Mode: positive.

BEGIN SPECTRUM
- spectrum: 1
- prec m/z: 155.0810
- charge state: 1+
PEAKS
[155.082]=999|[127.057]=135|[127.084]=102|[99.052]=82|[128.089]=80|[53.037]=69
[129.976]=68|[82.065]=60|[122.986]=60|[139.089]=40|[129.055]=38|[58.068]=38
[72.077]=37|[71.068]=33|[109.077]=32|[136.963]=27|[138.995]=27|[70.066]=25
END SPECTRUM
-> Ion formula probably C7H11N2O2+. RT 0.4 min.

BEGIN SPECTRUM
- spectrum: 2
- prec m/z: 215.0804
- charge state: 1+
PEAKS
[109.050]=999|[79.016]=297 C5H3O+ loss of C7H8N2O|[77.038]=265 C6H5+ loss of C6H6N2O2|[94.028]=259 C5H4NO+ loss of C7H7NO|[117.055]=232|[143.075]=228
[65.037]=215 C5H5+ loss of C7H6N2O2|[91.053]=201 C7H7+ loss of C5H4N2O2|[55.019]=190 C3H3O+ loss of C9H8N2O|[110.055]=176|[120.040]=164|[115.054]=156 C9H7+ loss of C3H4N2O2
[144.079]=156 C10H10N+ loss of C2HNO2|[172.060]=141|[51.021]=141|[170.059]=140 C11H8NO+ loss of CH3NO|[117.066]=140|[171.066]=140
END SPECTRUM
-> Ion formula probably C12H11N2O2+. RT 0.5 min.
Ranked candidates for C12H10N2O2 [M+H]+: 0.20 2-[(2-hydroxyphenyl)diazenyl]phenol, Oc1ccccc1N=Nc1ccccc1O; 0.80 other

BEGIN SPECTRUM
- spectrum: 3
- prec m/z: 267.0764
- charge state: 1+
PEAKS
[267.074]=999 C10H16N2NaO3S+ precursor|[203.075]=212 C9H15O3S+ loss of CHN2Na|[204.079]=32|[176.050]=11 C8H11NNaS+ loss of C2H5NO3
END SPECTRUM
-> Ion formula probably C10H16N2NaO3S+. This scan alone may not settle the call. RT 0.5 min.
Ranked candidates for C10H16N2O3S [M+Na]+: 0.26 Cyclo(L-Pro-OMet), C[S+]([O-])CCC1NC(=O)C2CCCN2C1=O; 0.74 other

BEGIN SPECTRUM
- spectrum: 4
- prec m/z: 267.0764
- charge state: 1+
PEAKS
[203.074]=999 C9H15O3S+ loss of CHN2Na|[267.076]=549 C10H16N2NaO3S+ precursor|[176.052]=471|[204.078]=200|[205.078]=160|[158.029]=125
[168.060]=83|[205.053]=81|[242.102]=77|[164.070]=76 C9H10NO2+ loss of CH6NNaOS|[125.079]=67|[251.152]=65
[236.087]=57|[167.964]=55|[256.014]=50|[249.048]=46|[138.986]=41|[117.053]=40 C5H9O3+ loss of C5H7N2NaS
END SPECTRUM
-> Ion formula probably C10H16N2NaO3S+. This scan alone may not settle the call. RT 0.5 min.
Ranked candidates for C10H16N2O3S [M+Na]+: 0.26 Cyclo(L-Pro-OMet), C[S+]([O-])CCC1NC(=O)C2CCCN2C1=O; 0.74 other

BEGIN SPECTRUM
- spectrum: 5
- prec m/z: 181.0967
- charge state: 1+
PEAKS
[181.096]=999 C9H13N2O2+ precursor|[84.045]=764 C4H6NO+ loss of C5H7NO|[70.064]=674 C4H8N+ loss of C5H5NO2|[125.069]=497 C6H9N2O+ loss of C3H4O|[126.079]=213|[82.065]=158 C5H8N+ loss of C4H5NO2
[83.047]=123|[113.028]=105|[72.080]=96 C4H10N+ loss of C5H3NO2|[58.067]=91 C3H8N+ loss of C6H5NO2|[98.059]=90 C5H8NO+ loss of C4H5NO|[108.041]=87
[127.083]=84|[55.935]=75|[109.079]=74|[163.108]=71|[153.104]=60|[147.036]=59
END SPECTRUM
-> Ion formula probably C9H13N2O2+. RT 0.5 min.

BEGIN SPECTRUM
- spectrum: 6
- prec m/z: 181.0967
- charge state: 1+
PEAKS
[70.064]=999 C4H8N+ loss of C5H5NO2|[125.066]=235|[98.055]=232|[55.052]=98|[71.067]=79|[56.058]=78
[84.043]=78 C4H6NO+ loss of C5H7NO|[54.039]=72|[81.028]=67|[86.097]=56|[72.080]=51 C4H10N+ loss of C5H3NO2|[82.064]=43 C5H8N+ loss of C4H5NO2
[69.056]=33|[93.036]=25
END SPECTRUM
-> The ion is C9H13N2O2+. This scan alone may not settle the call. RT 0.5 min.
Ranked candidates for C9H12N2O2 [M+H]+: 0.16 CC=C1NC(=O)C2CCCN2C1=O; 0.84 other

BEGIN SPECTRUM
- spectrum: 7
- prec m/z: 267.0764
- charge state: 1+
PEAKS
[267.077]=999 C10H16N2NaO3S+ precursor|[203.078]=364 C9H12N2NaO2+ loss of CH4OS|[61.009]=45 C2H5S+|[204.081]=45|[180.079]=37|[253.148]=35
[206.084]=33|[224.100]=19|[235.107]=18|[205.092]=13|[124.034]=12
END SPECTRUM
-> Ion formula probably C10H16N2NaO3S+. This scan alone may not settle the call. RT 0.5 min.
Ranked candidates for C10H16N2O3S [M+Na]+: 0.26 Cyclo(L-Pro-OMet), C[S+]([O-])CCC1NC(=O)C2CCCN2C1=O; 0.74 other

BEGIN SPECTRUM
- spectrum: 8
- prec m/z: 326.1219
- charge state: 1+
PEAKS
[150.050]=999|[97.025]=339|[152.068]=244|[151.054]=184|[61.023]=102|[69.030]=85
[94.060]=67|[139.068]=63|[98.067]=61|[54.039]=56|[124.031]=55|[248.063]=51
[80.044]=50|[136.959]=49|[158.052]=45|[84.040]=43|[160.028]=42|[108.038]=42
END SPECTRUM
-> The ion is C15H20NO7+. This scan alone may not settle the call. RT 0.6 min.

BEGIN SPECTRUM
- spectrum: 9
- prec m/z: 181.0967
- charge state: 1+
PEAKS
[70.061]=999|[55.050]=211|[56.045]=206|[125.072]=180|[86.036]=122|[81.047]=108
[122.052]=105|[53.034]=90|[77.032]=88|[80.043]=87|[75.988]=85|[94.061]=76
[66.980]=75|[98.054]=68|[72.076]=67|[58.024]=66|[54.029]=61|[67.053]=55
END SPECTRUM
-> Ion formula probably C9H13N2O2+. Some main peaks are unassigned, so the spectrum may be mixed. RT 0.6 min.

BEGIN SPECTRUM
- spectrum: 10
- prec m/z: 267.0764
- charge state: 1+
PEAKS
[267.074]=999 C10H16N2NaO3S+ precursor|[203.077]=263 C9H12N2NaO2+ loss of CH4OS|[163.076]=35 C10H11O2+ loss of H5N2NaOS|[213.963]=33|[141.103]=29 C7H13N2O+ loss of C3H3NaO2S|[208.994]=21
[192.101]=20|[127.039]=18 C6H7O3+ loss of C4H9N2NaS|[176.049]=18 C8H11NNaS+ loss of C2H5NO3|[212.954]=17|[252.033]=17|[225.028]=16 C7H10N2NaO3S+ loss of C3H6
[155.035]=16|[227.043]=16|[204.078]=14|[149.002]=14|[138.977]=14|[252.994]=13
END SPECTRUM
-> Ion formula probably C10H16N2NaO3S+. This scan alone may not settle the call. RT 0.6 min.
Ranked candidates for C10H16N2O3S [M+Na]+: 0.26 Cyclo(L-Pro-OMet), C[S+]([O-])CCC1NC(=O)C2CCCN2C1=O; 0.74 other

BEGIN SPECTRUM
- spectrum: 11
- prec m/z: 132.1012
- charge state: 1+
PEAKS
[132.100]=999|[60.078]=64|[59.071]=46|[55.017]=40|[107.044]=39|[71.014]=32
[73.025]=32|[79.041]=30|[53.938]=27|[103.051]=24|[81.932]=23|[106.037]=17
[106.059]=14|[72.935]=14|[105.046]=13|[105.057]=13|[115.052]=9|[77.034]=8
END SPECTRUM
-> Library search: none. Formula: undetermined. RT 0.6 min.

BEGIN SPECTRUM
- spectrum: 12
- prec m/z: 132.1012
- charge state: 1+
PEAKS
[58.064]=999 C3H8N+ loss of C3H6O2|[77.036]=221|[53.035]=101|[51.020]=89|[59.071]=87|[56.047]=56
[89.036]=55|[63.020]=50|[54.033]=48 C3H4N+ loss of C3H10O2|[117.054]=37|[52.028]=37|[119.036]=35
[59.061]=32|[118.056]=29|[90.037]=21|[78.029]=20
END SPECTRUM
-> The ion is C6H14NO2+. This scan alone may not settle the call. RT 0.6 min.

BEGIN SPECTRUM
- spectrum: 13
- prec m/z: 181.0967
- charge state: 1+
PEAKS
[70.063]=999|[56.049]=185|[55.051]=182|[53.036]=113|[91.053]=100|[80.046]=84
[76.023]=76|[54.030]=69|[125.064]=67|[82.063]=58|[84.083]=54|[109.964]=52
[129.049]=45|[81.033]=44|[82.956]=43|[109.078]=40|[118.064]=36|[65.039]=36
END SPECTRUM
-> The ion is C9H13N2O2+. This scan alone may not settle the call. Some main peaks are unassigned, so the spectrum may be mixed. RT 0.6 min.

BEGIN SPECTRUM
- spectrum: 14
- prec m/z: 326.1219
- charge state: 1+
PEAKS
[326.123]=999 C15H20NO7+ precursor|[150.055]=48 C8H8NO2+ loss of C7H12O5|[69.032]=18 C4H5O+|[293.048]=15|[231.091]=13|[148.040]=12 C8H6NO2+ loss of C7H14O5
[250.111]=12|[201.099]=11|[220.071]=11|[151.056]=11|[152.068]=11|[242.999]=9
[204.106]=8|[308.140]=7|[87.043]=7 C4H7O2+|[228.110]=7|[242.099]=6 C11H16NO5+ loss of C4H4O2|[312.082]=6
END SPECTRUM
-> The ion is C15H20NO7+. This scan alone may not settle the call. RT 0.6 min.

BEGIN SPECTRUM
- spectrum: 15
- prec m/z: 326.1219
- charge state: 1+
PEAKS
[326.123]=999 C15H20NO7+ precursor|[150.053]=934 C8H8NO2+ loss of C7H12O5|[294.100]=261|[152.068]=222|[99.042]=83|[151.055]=76
[61.032]=67|[183.047]=52|[127.040]=50|[69.034]=49 C4H5O+|[295.103]=49|[97.031]=38
[73.026]=37|[308.106]=36|[219.001]=33|[310.132]=31|[199.085]=28|[72.056]=28
END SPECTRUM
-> The ion is C15H20NO7+. This scan alone may not settle the call. RT 0.6 min.

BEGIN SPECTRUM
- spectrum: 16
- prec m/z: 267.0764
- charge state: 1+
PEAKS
[267.076]=999 C10H16N2NaO3S+ precursor|[203.077]=402 C9H12N2NaO2+ loss of CH4OS|[205.091]=120|[210.008]=108|[225.028]=94 C7H10N2NaO3S+ loss of C3H6|[239.084]=65
[213.969]=52|[223.012]=47 C7H8N2NaO3S+ loss of C3H8|[212.968]=47|[237.085]=46|[54.936]=40|[224.036]=40 C8H11NNaO3S+ loss of C2H5N
[167.029]=38|[94.064]=35 C6H8N+ loss of C4H8NNaO3S|[226.057]=34|[188.833]=33|[241.990]=31|[209.102]=30
END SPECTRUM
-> Ion formula probably C10H16N2NaO3S+. This scan alone may not settle the call. RT 0.6 min.
Ranked candidates for C10H16N2O3S [M+Na]+: 0.26 Cyclo(L-Pro-OMet), C[S+]([O-])CCC1NC(=O)C2CCCN2C1=O; 0.74 other

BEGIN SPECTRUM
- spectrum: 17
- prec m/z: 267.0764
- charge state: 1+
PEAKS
[203.075]=999|[203.086]=832 C8H15N2O2S+ loss of C2HNaO|[72.078]=542|[224.035]=476 C8H11NNaO3S+ loss of C2H5N|[166.952]=469 C3N2NaO3S+ loss of C7H16|[180.086]=463
[253.085]=424|[221.982]=382|[187.046]=361|[219.064]=343|[185.974]=332|[176.059]=320
[218.078]=311 C10H13NNaO3+ loss of H3NS|[110.056]=307 C4H9NNaO+ loss of C6H7NO2S|[81.033]=303 C5H5O+ loss of C5H11N2NaO2S|[213.984]=295|[182.090]=290|[204.061]=283 C9H11NNaO3+ loss of CH5NS
END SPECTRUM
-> Ion formula probably C10H16N2NaO3S+. This scan alone may not settle the call. RT 0.6 min.
Ranked candidates for C10H16N2O3S [M+Na]+: 0.26 Cyclo(L-Pro-OMet), C[S+]([O-])CCC1NC(=O)C2CCCN2C1=O; 0.74 other

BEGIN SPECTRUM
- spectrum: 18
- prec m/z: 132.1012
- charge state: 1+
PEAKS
[132.100]=999 C6H14NO2+ precursor|[58.065]=844 C3H8N+ loss of C3H6O2|[59.073]=418|[91.054]=311|[73.026]=273|[60.080]=267 C3H10N+ loss of C3H4O2
[77.038]=257|[104.048]=179|[79.054]=121 C6H7+ loss of 2 H2O + NH3|[53.037]=116|[119.038]=88|[107.059]=79
[117.058]=67|[107.049]=64|[55.933]=56|[55.014]=55|[118.074]=51|[71.070]=43
END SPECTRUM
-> The ion is C6H14NO2+. This scan alone may not settle the call. RT 0.7 min.
Ranked candidates: 0.16 (2-hydroxy-3-oxopropyl)-trimethylazanium, C[N+](C)(C)CC(O)C=O as [M]+; 0.07 Beta-alanine betaine, C[N+](C)(C)CCC(=O)[O-] as [M+H]+; 0.77 other

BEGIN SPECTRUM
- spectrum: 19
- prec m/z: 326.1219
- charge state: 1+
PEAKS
[150.054]=999 C8H8NO2+ loss of C7H12O5|[152.068]=766|[69.034]=457 C4H5O+|[97.027]=424 C5H5O2+|[61.029]=96 C2H5O2+|[124.040]=90 C6H6NO2+
[71.047]=90 C4H7O+|[53.036]=88|[108.044]=78 C6H6NO+|[151.059]=76|[55.018]=76 C3H3O+|[153.072]=65
[67.053]=60 C5H7+|[85.066]=57 C5H9O+|[200.081]=52|[54.040]=52|[134.058]=52 C8H8NO+ loss of C7H12O6|[150.090]=49 C9H12NO+ loss of C6H8O6
END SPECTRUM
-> Ion formula probably C15H20NO7+. This scan alone may not settle the call. RT 0.7 min.

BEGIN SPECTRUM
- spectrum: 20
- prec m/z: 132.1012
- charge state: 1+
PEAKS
[132.102]=999 C6H14NO2+ precursor|[58.065]=787 C3H8N+ loss of C3H6O2|[59.072]=516|[73.027]=285 C3H5O2+ loss of C3H9N|[79.052]=218 C6H7+ loss of 2 H2O + NH3|[60.081]=160 C3H10N+ loss of C3H4O2
[77.038]=119|[55.016]=114 C3H3O+ loss of C3H11NO|[107.050]=106|[117.032]=88|[51.021]=73|[91.053]=67
[55.935]=64|[105.059]=57|[78.034]=52|[119.091]=44|[104.052]=44|[105.031]=39
END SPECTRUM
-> C6H14NO2+; most likely C6H13NO2 as [M+H]+. No structure assigned. RT 0.7 min.
Ranked candidates for C6H13NO2 [M+H]+: 0.54 Beta-alanine betaine, C[N+](C)(C)CCC(=O)[O-]; 0.46 other

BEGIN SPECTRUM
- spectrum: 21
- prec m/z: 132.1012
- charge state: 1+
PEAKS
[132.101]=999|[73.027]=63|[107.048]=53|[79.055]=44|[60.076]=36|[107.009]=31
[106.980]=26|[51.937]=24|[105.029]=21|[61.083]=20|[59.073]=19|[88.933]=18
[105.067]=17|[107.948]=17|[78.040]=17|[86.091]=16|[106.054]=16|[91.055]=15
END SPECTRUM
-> Ion formula probably C6H14NO2+. RT 0.7 min.

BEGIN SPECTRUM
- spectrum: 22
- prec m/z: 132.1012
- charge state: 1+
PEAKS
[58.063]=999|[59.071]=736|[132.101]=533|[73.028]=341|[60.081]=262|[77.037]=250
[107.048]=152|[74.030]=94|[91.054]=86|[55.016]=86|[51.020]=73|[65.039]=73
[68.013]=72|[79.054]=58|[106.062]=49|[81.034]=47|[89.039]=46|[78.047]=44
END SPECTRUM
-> The ion is C6H14NO2+. This scan alone may not settle the call. RT 0.7 min.

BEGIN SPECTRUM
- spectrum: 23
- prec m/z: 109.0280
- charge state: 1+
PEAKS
[53.038]=999 C4H5+ loss of C2O2|[51.022]=593 C4H3+ loss of C2H2O2|[55.933]=300|[52.031]=283|[65.035]=275|[53.939]=226
[57.933]=216|[68.023]=147|[67.039]=135|[63.019]=114|[68.046]=111|[80.937]=90
[79.033]=54|[53.996]=43
END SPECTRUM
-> C6H5O2+; most likely C6H4O2 as [M+H]+. No structure assigned. RT 0.7 min.
Ranked candidates for C6H4O2 [M+H]+: 0.24 1,4-benzoquinone, O=C1C=CC(=O)C=C1; 0.13 3-prop-2-enylidene-2,5-dioxabicyclo[2.1.0]pent-1(4)-ene, C=CC=C1OC2=C1O2; 0.09 c1cocc2oc-2c1; 0.54 other

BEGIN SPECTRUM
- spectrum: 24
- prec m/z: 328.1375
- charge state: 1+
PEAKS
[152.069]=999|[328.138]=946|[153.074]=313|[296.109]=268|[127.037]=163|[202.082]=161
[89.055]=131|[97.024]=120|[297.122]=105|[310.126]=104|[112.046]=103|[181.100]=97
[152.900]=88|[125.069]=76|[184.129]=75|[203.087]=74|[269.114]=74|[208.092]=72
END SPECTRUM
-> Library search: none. Formula: undetermined. Losses from the precursor: H2O to 310.126, CH4O to 296.109. RT 0.7 min.

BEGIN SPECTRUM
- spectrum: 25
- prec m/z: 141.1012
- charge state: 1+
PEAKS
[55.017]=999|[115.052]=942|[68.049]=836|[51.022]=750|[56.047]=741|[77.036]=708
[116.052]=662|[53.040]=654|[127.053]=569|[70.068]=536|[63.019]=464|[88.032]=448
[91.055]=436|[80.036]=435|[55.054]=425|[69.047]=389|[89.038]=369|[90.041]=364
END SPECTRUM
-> Ion formula probably C7H13N2O+. Some main peaks are unassigned, so the spectrum may be mixed. RT 0.8 min.

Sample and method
Species: Antarctic bacteria
Mass spectrometer: Agilent QTOF
Dataset: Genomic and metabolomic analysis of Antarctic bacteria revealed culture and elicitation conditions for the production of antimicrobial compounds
